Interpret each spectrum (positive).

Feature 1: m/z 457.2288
84.0449 = 195 <C4H6NO+>, 118.0865 = 405 <C5H12NO2+>, 155.1200 = 50, 183.1128 = 955 <C9H15N2O2+>, 184.1167 = 114, 188.0734 = 41, 199.0668 = 41, 211.1080 = 68 <C10H15N2O3+>, 217.0741 = 60, 229.0977 = 48 <C13H13N2O2+>, 229.1183 = 999 <C10H17N2O4+>, 230.1214 = 107, 245.0701 = 62, 297.0406 = 42
Result: Ion formula probably C20H33N4O8+. Likely class: Carboxylic acids and derivatives. Confidence 0.79. Elutes at 1.0 min.

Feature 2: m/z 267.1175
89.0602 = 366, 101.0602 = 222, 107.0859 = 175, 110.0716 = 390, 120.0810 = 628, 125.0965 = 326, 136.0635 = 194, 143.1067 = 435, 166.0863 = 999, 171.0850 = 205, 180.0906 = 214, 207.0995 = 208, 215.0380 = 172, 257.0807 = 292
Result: Low-mass fragments fit 125.0965 C8H13O+, 120.0810 C8H10N+, 110.0716 C5H8N3+, 107.0859 C8H11+, 101.0602 C5H9O2+, 89.0602 C4H9O2+. Often a marker: 120.0810 (phenylalanine immonium), 110.0716 (histidine immonium), 89.0602 (polyethylene glycol unit); isomers are possible. Elutes at 1.0 min.

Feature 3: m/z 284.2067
89.0602 = 597 <C4H9O2+>, 90.0635 = 27, 114.0915 = 20, 115.0870 = 28, 133.0860 = 566, 134.0893 = 46, 143.1178 = 16, 151.0966 = 50 <C6H15O4+>, 177.1120 = 94, 195.1225 = 37, 239.1488 = 999 <C10H23O6+ (loss of C2H7N)>, 240.1523 = 142, 257.0820 = 19, 284.2070 = 19 <precursor>
Result: Tentatively 3,6,9,12,15-Pentaoxaheptadecan-1-ol, CCOCCOCCOCCOCCOCCO (C12H26O6, [M+NH4]+). Likely class: Organooxygen compounds. Confidence 0.55. Elutes at 1.1 min.
Chance of each structure for C12H26O6 [M+NH4]+: 3,6,9,12,15-Pentaoxaheptadecan-1-ol, CCOCCOCCOCCOCCOCCO (55%) | none of these (45%)

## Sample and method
Organism: Homo sapiens
Mass spectrometer: Q Exactive
Preparation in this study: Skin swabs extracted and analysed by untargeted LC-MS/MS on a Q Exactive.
Run details: material: skin swab
Dataset: MS Person Group 2
